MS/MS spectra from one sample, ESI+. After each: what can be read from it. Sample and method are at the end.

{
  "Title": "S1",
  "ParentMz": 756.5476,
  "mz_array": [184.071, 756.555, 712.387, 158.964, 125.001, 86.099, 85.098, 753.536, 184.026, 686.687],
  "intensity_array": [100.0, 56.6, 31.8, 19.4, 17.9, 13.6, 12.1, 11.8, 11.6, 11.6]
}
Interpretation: Ion formula probably C42H79NO8P+. A better scan would help confirm this. Retention 446 s.

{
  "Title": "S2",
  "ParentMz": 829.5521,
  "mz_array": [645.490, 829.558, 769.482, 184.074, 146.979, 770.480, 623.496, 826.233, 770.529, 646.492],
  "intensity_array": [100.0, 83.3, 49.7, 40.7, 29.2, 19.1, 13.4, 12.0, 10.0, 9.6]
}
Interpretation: Mass differences fit C3H9N to 770.480. No confident formula. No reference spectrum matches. Retention 440 s.

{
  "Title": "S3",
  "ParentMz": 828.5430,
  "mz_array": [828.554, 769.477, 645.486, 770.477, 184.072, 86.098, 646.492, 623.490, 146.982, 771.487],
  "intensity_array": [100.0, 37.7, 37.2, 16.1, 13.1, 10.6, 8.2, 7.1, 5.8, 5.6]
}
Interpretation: Tentatively the lipid PC 38:6 (C46H80NO8P, [M+Na]+). Another ion of the same compound would help confirm this. Retention 408 s.
Peak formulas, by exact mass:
- m/z 86.098 C5H12N+
- m/z 769.477 C43H71NaO8P+ (loss of C3H9N)
- m/z 770.477 C42H70NNaO8P+ (loss of C4H10)
- m/z 771.487 C43H73NaO8P+ (loss of C3H7N)
- m/z 828.554 C46H80NNaO8P+ precursor

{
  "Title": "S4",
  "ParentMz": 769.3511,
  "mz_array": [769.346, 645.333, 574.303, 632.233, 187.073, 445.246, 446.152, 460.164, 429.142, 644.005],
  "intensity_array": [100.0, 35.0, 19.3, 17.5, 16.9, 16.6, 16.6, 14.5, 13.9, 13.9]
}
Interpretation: Mass differences fit C12H20O10 to 445.246. No confident formula. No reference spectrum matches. Retention 152 s.

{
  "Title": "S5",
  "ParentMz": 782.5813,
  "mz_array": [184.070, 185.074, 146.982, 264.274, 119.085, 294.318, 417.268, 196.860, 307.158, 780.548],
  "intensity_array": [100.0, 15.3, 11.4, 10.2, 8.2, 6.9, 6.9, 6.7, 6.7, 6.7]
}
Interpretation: Tentatively the lipid SM 38:6;O3 (C43H77N2O7P, [M+NH4]+). Retention 443 s.
Peak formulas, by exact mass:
- m/z 119.085 C9H11+
- m/z 184.070 C7H10N3O3+

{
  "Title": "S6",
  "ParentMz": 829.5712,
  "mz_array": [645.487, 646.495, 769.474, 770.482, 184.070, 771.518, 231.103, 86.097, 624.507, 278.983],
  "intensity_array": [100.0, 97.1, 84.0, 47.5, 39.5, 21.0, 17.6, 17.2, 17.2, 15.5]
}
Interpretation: Tentatively the lipid PC 36:5;O2 (C44H78NO10P, [M+NH4]+). A better scan would help confirm this. Retention 430 s.
Peak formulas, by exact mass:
- m/z 86.097 C5H12N+

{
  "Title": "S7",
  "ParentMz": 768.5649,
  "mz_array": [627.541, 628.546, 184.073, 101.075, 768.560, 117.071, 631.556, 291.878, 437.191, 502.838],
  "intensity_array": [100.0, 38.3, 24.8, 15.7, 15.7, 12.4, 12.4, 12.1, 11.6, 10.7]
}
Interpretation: Mass differences fit C2H8NO4P to 627.541. No confident formula. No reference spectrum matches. Retention 442 s.

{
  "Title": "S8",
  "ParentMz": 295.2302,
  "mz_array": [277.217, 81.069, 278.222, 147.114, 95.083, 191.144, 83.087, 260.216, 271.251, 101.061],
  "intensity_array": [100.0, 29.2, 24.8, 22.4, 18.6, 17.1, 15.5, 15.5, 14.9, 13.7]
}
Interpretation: Mass differences fit H2O to 277.217. Low-mass fragments fit 101.061 C5H9O2+. Ranked ion formulas (unconfirmed): C18H31O3+ (38% of fragment height). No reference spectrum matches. Retention 262 s.

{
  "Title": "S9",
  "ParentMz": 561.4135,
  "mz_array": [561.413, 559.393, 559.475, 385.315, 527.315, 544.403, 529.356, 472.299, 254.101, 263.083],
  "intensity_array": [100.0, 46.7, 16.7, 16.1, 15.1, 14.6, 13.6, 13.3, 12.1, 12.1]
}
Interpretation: No confident formula. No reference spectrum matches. Retention 297 s.

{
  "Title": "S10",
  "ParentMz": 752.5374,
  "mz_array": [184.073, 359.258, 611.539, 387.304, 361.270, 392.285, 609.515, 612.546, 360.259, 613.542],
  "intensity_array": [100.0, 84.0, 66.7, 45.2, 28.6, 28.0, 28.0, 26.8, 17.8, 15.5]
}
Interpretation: No confident formula. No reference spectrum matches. Retention 387 s.

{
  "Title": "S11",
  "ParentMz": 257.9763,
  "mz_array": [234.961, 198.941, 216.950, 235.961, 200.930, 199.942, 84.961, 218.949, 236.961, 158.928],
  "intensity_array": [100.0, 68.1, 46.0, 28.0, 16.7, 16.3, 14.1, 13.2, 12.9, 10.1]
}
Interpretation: Reads as inorganic or metal-containing ion. Retention 13 s.

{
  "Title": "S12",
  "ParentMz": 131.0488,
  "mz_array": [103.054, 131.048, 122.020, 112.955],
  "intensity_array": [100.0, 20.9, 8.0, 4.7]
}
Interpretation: Ion C9H7O+, likely [M+H]+ of C9H6O; structure open. Retention 41 s.
Peak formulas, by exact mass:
- m/z 103.054 C8H7+ (loss of CO)
- m/z 131.048 C9H7O+ precursor
Structure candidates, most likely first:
- Cinnamic acid, O=C(O)C=Cc1ccccc1 as [M+H-H2O]+, p=11%
- 2H-cyclopropa[g][1]benzofuran, C1=c2ccc3c(c21)OCC=3 as [M+H]+, p=3%
- not listed, p=86%

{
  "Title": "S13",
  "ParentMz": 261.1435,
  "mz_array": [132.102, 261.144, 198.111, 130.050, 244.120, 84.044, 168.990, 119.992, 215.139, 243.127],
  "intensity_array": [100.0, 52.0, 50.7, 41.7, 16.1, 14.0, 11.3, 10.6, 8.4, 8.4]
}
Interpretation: [M+H]+ of C11H20N2O5; a weak lead is gamma-Glutamylleucine, CC(C)CC(NC(=O)CCC(N)C(=O)O)C(=O)O or something close to it. Likely class: Carboxylic acids and derivatives. Retention 109 s.
Peak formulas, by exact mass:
- m/z 84.044 C4H6NO+
- m/z 119.992 C2H2NO5+
- m/z 130.050 C5H8NO3+
- m/z 132.102 C6H14NO2+
- m/z 198.111 C10H16NO3+ (loss of CH5NO2)
- m/z 215.139 C10H19N2O3+ (loss of CH2O2)
- m/z 244.120 C11H18NO5+ (loss of NH3)
- m/z 261.144 C11H21N2O5+ precursor
Structure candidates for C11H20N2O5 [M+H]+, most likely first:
- gamma-Glutamylleucine, CC(C)CC(NC(=O)CCC(N)C(=O)O)C(=O)O, p=64%
- gamma-Glu-Ile, CCC(C)C(NC(=O)CCC(N)C(=O)O)C(=O)O, p=9%
- not listed, p=27%

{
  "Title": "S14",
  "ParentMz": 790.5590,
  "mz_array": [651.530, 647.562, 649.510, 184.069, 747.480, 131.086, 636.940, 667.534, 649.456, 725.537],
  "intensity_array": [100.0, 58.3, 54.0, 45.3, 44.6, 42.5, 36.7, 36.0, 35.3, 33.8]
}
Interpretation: Tentatively the lipid PC 34:2;O2 (C42H81NO10P, [M]+). Retention 412 s.

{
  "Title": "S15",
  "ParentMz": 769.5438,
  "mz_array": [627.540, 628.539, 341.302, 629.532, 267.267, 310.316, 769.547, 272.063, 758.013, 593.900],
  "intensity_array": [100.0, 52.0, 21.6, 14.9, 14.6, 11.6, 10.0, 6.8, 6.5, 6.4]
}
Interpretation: Ion formula probably C42H78N2O8P+. A better scan would help confirm this. Retention 417 s.
Peak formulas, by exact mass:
- m/z 267.267 C18H35O+
- m/z 341.302 C21H41O3+
- m/z 628.539 C37H75NO4P+
- m/z 769.547 C42H78N2O8P+ precursor

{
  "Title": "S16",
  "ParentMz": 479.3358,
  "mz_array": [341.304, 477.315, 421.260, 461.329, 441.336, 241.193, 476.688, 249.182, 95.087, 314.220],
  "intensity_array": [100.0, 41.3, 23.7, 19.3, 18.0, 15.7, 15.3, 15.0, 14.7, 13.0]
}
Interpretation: Low-mass fragments fit 95.087 C7H11+. No confident formula. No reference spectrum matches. Retention 280 s.

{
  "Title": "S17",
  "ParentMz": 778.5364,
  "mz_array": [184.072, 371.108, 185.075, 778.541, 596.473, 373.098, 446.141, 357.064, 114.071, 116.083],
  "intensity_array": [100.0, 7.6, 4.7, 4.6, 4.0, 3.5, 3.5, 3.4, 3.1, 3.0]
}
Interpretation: Ion C44H77NO8P+, likely [M+H]+ of C44H76NO8P; structure open. Likely class: Glycerophospholipids. Retention 387 s.
Peak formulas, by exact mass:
- m/z 184.072 C5H15NO4P+
- m/z 778.541 C44H77NO8P+ precursor

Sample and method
Sample origin: Homo sapiens
MS platform: maXis
Preparation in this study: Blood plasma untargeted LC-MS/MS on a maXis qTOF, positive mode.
Run details: time: 480 min after dosing; clinical group: after antibiotics; material: blood plasma; method: LC-MS/MS positive mode maXis; treatment: probe drugs (omeprazole, dextromethorphan, caffeine, midazolam)
Dataset: INN - Drug Metabolism Blood
